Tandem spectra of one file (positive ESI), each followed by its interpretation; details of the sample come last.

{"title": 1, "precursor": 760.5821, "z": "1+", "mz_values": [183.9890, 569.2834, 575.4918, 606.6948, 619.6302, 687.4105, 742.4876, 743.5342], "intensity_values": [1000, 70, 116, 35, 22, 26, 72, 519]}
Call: Best ion formula, uncertain: C42H83NO8P+. This scan alone may not settle the call. tR 19.1 min.

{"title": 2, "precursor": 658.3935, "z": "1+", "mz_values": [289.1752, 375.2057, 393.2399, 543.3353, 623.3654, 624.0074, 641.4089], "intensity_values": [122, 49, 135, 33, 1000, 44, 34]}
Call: Composition C37H56NO9+; not identified further. This scan alone may not settle the call. tR 18.6 min.

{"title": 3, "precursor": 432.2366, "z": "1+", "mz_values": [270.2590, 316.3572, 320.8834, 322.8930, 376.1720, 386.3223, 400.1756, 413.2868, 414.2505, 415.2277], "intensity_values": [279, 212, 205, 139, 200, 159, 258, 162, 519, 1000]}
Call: Best ion formula, uncertain: C24H34NO6+. This scan alone may not settle the call. Much of the strong signal is not assigned to this ion. tR 19.3 min.

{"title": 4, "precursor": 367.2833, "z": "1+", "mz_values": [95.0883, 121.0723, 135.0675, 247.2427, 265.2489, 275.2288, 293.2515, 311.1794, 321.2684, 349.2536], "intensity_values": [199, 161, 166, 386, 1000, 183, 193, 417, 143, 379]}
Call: Best ion formula, uncertain: C22H39O4+. Much of the strong signal is not assigned to this ion. tR 18.7 min.

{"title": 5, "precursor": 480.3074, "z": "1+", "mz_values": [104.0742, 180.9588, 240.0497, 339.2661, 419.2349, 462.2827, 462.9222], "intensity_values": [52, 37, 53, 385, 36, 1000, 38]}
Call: Composition C23H47NO7P+; not identified further. This scan alone may not settle the call. Much of the strong signal is not assigned to this ion. tR 19.0 min.

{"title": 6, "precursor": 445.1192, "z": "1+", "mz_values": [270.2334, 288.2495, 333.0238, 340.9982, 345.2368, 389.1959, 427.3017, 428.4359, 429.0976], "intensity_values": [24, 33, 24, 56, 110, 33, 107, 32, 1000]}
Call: Reads as siloxane background ion. This scan alone may not settle the call. tR 18.3 min.

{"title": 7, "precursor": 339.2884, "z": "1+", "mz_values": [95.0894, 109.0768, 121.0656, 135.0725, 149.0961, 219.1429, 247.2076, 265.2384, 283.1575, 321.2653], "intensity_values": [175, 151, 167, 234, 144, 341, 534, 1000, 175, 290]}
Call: Best ion formula, uncertain: C21H39O3+. This scan alone may not settle the call. Much of the strong signal is not assigned to this ion. tR 18.2 min.

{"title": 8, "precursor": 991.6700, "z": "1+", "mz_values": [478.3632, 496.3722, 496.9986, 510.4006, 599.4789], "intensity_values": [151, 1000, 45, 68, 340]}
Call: Composition C48H101N2O14P2+; not identified further. This scan alone may not settle the call. tR 17.7 min.

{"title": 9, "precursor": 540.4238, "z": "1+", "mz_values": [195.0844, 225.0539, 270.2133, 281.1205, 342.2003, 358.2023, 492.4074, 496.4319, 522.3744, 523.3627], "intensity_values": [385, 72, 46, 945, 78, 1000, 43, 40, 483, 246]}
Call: Best ion formula, uncertain: C31H58NO6+. This scan alone may not settle the call. Much of the strong signal is not assigned to this ion. tR 19.1 min.

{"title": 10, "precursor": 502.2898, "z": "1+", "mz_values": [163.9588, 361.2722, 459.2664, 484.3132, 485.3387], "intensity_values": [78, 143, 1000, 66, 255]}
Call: Composition C23H46NNaO7P+; not identified further. This scan alone may not settle the call. Much of the strong signal is not assigned to this ion. tR 18.4 min.

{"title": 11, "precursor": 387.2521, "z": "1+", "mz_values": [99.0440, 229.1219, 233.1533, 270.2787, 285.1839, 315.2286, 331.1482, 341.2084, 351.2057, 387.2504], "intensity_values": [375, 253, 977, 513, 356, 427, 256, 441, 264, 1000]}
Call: Fragments: 285.1839 C19H25O2+, 233.1533 C15H21O2+, 99.0440 C5H7O2+. C24H35O4+; most likely C24H34O4 as [M+H]+. No structure assigned. tR 18.8 min.

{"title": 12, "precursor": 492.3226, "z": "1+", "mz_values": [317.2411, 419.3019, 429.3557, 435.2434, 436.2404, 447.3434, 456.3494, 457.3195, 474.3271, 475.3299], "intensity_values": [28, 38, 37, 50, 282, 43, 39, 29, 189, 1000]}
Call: Best ion formula, uncertain: C28H47NO4P+. This ion alone may not settle the call. Much of the strong signal is not assigned to this ion. tR 18.5 min.

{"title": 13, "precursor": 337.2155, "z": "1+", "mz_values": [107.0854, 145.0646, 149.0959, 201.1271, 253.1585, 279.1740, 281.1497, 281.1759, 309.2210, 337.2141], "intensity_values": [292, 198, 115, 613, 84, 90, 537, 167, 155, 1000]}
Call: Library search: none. No formula scored well. Losses from the precursor: CO to 309.2210. Small ions: 149.0959 C10H13O+, 107.0854 C8H11+. tR 17.8 min.

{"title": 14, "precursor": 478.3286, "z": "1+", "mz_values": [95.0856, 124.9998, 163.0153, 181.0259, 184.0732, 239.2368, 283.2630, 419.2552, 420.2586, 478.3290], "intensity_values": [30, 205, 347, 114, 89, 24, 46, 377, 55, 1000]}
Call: Peaks explained: 419.2552 C21H40O6P+, 163.0153 C5H8O4P+. Likely the lipid LPC O-16:2 (C24H48NO6P, [M+H]+). tR 17.8 min.

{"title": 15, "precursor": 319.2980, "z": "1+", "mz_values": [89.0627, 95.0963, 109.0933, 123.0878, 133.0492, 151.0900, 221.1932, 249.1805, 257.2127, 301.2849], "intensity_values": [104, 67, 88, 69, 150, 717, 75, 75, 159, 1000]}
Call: Best ion formula, uncertain: C22H39O+. This scan alone may not settle the call. tR 18.4 min.

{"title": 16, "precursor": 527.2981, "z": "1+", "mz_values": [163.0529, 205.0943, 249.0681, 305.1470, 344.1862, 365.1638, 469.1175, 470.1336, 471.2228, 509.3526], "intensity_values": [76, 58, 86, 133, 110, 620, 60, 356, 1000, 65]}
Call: Best ion formula, uncertain: C31H43O7+. This scan alone may not settle the call. Much of the strong signal is not assigned to this ion. tR 19.4 min.

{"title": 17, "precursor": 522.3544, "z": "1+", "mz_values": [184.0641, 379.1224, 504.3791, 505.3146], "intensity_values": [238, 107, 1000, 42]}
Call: Best ion formula, uncertain: C26H53NO7P+. Much of the strong signal is not assigned to this ion. tR 18.5 min.

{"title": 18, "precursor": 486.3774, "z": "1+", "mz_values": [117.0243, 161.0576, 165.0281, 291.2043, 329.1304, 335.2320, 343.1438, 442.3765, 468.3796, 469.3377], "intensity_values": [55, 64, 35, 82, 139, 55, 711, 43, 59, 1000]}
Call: Best ion formula, uncertain: C27H52NO6+. This scan alone may not settle the call. tR 18.8 min.

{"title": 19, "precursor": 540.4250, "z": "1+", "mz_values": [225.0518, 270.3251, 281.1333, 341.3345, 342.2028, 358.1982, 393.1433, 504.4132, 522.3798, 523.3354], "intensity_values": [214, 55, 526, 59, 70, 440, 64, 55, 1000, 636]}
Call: Best ion formula, uncertain: C31H58NO6+. Much of the strong signal is not assigned to this ion. tR 18.0 min.

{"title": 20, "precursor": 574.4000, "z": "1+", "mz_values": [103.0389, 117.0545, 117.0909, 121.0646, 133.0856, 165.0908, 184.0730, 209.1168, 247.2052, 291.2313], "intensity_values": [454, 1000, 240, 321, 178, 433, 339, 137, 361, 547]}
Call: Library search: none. No formula scored well. Small ions: 133.0856 C6H13O3+, 121.0646 C8H9O+, 117.0909 C6H13O2+, 117.0545 C5H9O3+, 103.0389 C4H7O3+. tR 17.7 min.

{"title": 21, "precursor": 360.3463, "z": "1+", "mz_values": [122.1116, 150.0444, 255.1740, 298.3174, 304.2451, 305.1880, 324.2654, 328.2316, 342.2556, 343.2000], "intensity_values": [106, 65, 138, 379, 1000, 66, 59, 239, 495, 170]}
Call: Best ion formula, uncertain: C21H46NO3+. This scan alone may not settle the call. Much of the strong signal is not assigned to this ion. tR 18.5 min.

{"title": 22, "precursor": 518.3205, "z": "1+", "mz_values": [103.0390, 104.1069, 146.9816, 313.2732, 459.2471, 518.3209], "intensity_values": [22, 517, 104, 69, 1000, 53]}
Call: Main product ions: 459.2471 C21H41NaO7P+, 146.9816 C2H5NaO4P+, 104.1069 C5H14NO+. Likely the lipid LPC 16:0 (C24H50NO7P, [M+Na]+). tR 17.7 min.

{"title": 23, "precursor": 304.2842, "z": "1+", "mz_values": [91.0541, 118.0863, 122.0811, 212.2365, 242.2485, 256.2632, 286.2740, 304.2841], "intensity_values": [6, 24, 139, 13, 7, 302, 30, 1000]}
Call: Fragments: 286.2740 C17H36NO2+, 256.2632 C16H34NO+, 122.0811 C4H12NO3+. [M+H]+ of C17H37NO3; a weak lead is N,N-bis(2-hydroxyethyl)tridecan-1-amine oxide, CCCCCCCCCCCCC[N+]([O-])(CCO)CCO or something close to it. Class: Organonitrogen compounds. tR 17.9 min.
Candidates for C17H37NO3 [M+H]+, with the chance of each: 0.39 N,N-bis(2-hydroxyethyl)tridecan-1-amine oxide, CCCCCCCCCCCCC[N+]([O-])(CCO)CCO; 0.61 other

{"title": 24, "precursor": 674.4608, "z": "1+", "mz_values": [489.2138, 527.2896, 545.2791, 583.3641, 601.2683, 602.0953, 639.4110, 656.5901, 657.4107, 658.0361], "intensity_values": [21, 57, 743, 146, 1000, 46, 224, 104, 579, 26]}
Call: Best ion formula, uncertain: C39H64NO8+. This scan alone may not settle the call. Much of the strong signal is not assigned to this ion. tR 19.3 min.

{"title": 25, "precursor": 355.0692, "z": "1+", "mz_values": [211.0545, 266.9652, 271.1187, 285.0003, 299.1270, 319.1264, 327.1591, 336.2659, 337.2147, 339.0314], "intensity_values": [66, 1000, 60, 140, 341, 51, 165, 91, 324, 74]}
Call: Reads as siloxane background ion. This scan alone may not settle the call. tR 18.3 min.

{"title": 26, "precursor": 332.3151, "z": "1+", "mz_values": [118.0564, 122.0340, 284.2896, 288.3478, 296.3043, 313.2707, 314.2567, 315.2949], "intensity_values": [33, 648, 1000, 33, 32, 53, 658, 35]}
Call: Composition C19H42NO3+; not identified further. This scan alone may not settle the call. Much of the strong signal is not assigned to this ion. tR 18.6 min.

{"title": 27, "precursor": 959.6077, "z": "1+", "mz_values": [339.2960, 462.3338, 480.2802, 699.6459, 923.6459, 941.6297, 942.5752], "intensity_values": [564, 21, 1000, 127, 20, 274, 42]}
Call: Likely the lipid LPE 18:1 (C23H46NO7P, [2M+H]+). This ion alone may not settle the call. tR 18.4 min.

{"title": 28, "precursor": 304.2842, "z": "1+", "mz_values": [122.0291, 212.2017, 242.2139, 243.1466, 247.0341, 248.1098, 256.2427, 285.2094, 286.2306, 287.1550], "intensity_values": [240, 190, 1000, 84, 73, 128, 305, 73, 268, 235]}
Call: Best ion formula, uncertain: C17H38NO3+. This scan alone may not settle the call. Much of the strong signal is not assigned to this ion. tR 19.1 min.

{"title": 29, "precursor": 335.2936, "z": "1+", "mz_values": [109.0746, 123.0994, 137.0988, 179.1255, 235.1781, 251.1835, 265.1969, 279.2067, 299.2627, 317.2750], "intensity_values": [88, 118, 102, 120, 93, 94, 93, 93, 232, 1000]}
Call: Best ion formula, uncertain: C22H39O2+. This scan alone may not settle the call. Much of the strong signal is not assigned to this ion. tR 18.7 min.

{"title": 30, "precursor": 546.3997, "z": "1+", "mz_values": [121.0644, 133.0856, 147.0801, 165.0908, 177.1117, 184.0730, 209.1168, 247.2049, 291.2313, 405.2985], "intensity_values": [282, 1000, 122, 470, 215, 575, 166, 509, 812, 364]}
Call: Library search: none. No formula scored well. Small ions: 133.0856 C6H13O3+, 121.0644 C8H9O+. tR 18.9 min.

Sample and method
Species: Homo sapiens
Instrument: LTQ Orbitrap Velos
Study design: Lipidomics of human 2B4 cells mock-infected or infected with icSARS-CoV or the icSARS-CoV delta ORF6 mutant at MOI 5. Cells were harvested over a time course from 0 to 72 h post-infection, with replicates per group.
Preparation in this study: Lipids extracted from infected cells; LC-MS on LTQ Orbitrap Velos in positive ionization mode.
Sample: strain: 2B4; method: lipidomics, positive ionization, LTQ Orbitrap Velos; material: cells; treatment: mock infection; dose: MOI 5; time: 48 h post-infection
Study: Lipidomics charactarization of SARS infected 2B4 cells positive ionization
Keywords: proteomics
